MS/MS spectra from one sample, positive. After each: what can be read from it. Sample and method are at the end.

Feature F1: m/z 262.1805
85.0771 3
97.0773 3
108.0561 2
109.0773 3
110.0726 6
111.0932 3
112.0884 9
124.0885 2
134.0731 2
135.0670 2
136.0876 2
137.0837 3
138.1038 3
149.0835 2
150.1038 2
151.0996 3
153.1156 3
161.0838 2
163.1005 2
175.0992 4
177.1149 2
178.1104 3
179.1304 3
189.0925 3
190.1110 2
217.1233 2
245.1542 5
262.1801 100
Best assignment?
Best ion formula, uncertain: C16H24NO2+. Elutes at 7.1 min.
Peak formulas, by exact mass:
- m/z 262.1801 C16H24NO2+ precursor
- m/z 245.1542 C16H21O2+ (NH3 lost)
- m/z 217.1233 C14H17O2+ (C2H7N lost)
- m/z 189.0925 C12H13O2+ (C4H11N lost)
- m/z 179.1304 C11H17NO+•
- m/z 175.0992 C11H13NO+•
- m/z 163.1005 C10H13NO+•
- m/z 161.0838 C10H11NO+•
- m/z 151.0996 C9H13NO+•
- m/z 150.1038 C10H14O+•
- m/z 149.0835 C9H11NO+•
- m/z 137.0837 C8H11NO+•
- m/z 134.0731 C9H10O+•

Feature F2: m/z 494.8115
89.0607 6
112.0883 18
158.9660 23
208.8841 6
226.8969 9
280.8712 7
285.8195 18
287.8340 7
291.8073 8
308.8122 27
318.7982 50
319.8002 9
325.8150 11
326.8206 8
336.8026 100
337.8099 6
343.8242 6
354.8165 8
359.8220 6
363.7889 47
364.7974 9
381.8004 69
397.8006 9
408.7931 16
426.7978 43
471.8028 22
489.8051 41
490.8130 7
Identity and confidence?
Likely inorganic or metal-containing ion. Elutes at 7.1 min.

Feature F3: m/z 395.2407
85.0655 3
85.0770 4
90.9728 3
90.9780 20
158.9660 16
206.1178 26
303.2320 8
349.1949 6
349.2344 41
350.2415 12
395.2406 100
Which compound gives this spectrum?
Best ion formula, uncertain: C20H36NaO6+. A better scan would help confirm this. Elutes at 7.0 min.

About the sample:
Organism: Homo sapiens
MS platform: Q Exactive
Preparation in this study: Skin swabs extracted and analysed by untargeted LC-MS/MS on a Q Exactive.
Material: skin swab
Dataset: MS Person Group 2
Accession: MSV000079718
